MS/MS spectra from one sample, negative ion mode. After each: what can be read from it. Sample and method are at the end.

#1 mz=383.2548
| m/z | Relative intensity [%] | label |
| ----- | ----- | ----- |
| 61.9883 | 100.0 |  |
| 59.0137 | 5.9 | C2H3O2- |
| 61.0180 | 2.4 |  |
-> Tentative composition C20H35N2O5-. Confidence 0.68. Energy setting: 27.5.

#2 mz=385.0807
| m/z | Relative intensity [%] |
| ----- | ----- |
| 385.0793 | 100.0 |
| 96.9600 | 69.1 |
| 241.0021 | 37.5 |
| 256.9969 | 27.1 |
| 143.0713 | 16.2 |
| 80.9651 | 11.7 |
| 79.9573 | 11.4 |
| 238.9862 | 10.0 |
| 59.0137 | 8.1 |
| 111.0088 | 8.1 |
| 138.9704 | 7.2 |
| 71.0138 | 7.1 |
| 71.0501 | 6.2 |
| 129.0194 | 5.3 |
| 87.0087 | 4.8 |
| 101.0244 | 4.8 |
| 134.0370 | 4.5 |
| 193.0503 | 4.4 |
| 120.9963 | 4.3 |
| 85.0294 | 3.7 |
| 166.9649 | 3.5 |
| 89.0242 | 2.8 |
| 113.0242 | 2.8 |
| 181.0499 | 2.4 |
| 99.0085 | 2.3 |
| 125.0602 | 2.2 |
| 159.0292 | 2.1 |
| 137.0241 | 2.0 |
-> By mass alone: 143.0713 C7H11O3-, 129.0194 C5H5O4-, 111.0088 C5H3O3-, 101.0244 C4H5O3-, 87.0087 C3H3O3-, 85.0294 C4H5O2-, 71.0501 C4H7O-, 71.0138 C3H3O2-, 59.0137 C2H3O2-. Energy setting: 27.5.

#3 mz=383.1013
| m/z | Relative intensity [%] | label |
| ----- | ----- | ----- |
| 383.1014 | 100.0 | C14H23O10S- precursor |
| 96.9601 | 90.7 | HO4S- |
| 79.9573 | 20.2 |  |
| 241.0020 | 11.0 | C6H9O8S- |
| 80.9651 | 6.5 | HO3S- |
| 138.9707 | 5.0 | C2H3O5S- |
| 256.9970 | 3.8 | C6H9O9S- |
| 238.9863 | 2.5 |  |
| 71.0137 | 2.3 |  |
| 101.0245 | 2.3 |  |
| 113.0244 | 1.9 |  |
-> Tentative composition C14H23O10S-. Confidence 0.55. Energy setting: 27.5.

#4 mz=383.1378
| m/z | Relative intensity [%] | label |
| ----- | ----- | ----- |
| 383.1377 | 100.0 | C15H27O9S- precursor |
| 59.0138 | 43.6 | C2H3O2- |
| 89.0244 | 32.9 | C3H5O3- |
| 71.0138 | 25.7 | C3H3O2- |
| 101.0243 | 17.5 | C4H5O3- |
| 119.0349 | 11.9 | C4H7O4- |
| 113.0245 | 11.7 | C5H5O3- |
| 87.0087 | 5.5 | C3H3O3- |
| 295.1223 | 4.9 | C12H23O6S- |
| 85.0296 | 4.5 | C4H5O2- |
| 95.0141 | 2.9 | C5H3O2- |
| 58.0059 | 1.9 |  |
| 96.9602 | 1.6 |  |
| 72.9929 | 1.3 |  |
| 143.0352 | 1.3 |  |
| 161.0450 | 1.3 |  |
| 179.0560 | 1.2 |  |
| 73.0291 | 1.1 |  |
| 83.0140 | 1.1 |  |
| 133.0691 | 1.0 |  |
-> Likely formula C15H28O9S ([M-H]-, ion C15H27O9S-). Confidence 0.89. Energy setting: 27.5.

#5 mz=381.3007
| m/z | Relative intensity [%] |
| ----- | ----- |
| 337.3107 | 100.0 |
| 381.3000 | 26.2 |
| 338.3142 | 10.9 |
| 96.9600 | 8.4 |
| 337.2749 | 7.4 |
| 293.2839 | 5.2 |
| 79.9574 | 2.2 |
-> Ion formula C23H41O4-; adduct and structure open. Energy setting: 27.5.

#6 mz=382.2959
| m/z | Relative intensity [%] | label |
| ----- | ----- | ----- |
| 59.0138 | 100.0 | C2H3O2- |
| 69.9641 | 3.6 |  |
-> Likely formula C22H41NO4 ([M-H]-, ion C22H40NO4-). Confidence 0.74. Energy setting: 27.5.

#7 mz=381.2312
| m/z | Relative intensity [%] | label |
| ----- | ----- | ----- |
| 381.2311 | 100.0 | C18H37O6S- precursor |
| 96.9600 | 79.3 | HO4S- |
| 79.9573 | 10.3 |  |
| 149.0972 | 4.0 | C10H13O- |
| 337.2734 | 3.9 |  |
| 319.2634 | 3.6 |  |
| 122.9755 | 3.5 | C2H3O4S- |
| 267.2330 | 2.5 |  |
| 95.9526 | 1.7 |  |
| 337.3119 | 1.7 |  |
| 216.0135 | 1.6 |  |
-> Tentatively 2-(2-tetradecoxyethoxy)ethyl hydrogen sulfate, CCCCCCCCCCCCCCOCCOCCOS(=O)(=O)O or a related isomer (C18H38O6S, [M-H]-). Likely class: Organic sulfuric acids and derivatives. Confidence 0.58. Energy setting: 27.5.
Chance of each structure for C18H38O6S [M-H]-: 2-(2-tetradecoxyethoxy)ethyl hydrogen sulfate, CCCCCCCCCCCCCCOCCOCCOS(=O)(=O)O (58%) | something else (42%)

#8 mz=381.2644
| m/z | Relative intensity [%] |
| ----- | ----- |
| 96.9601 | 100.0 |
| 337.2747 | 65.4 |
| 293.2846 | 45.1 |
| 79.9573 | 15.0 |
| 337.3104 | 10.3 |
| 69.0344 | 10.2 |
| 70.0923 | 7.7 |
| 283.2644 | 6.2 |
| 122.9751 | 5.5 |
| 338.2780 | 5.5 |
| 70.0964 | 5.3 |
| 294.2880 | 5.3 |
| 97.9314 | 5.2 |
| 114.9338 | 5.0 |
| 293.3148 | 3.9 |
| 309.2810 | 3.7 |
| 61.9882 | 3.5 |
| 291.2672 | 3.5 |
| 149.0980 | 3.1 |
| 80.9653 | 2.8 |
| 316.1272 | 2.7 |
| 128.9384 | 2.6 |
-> Ion formula C22H37O5-; adduct and structure open. Energy setting: 27.5.

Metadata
Study organism: Bassia scoparia
MS platform: Q Exactive
Data set: Reference metabolome of Bassia scoparia, several tissues, redundant spectra removed
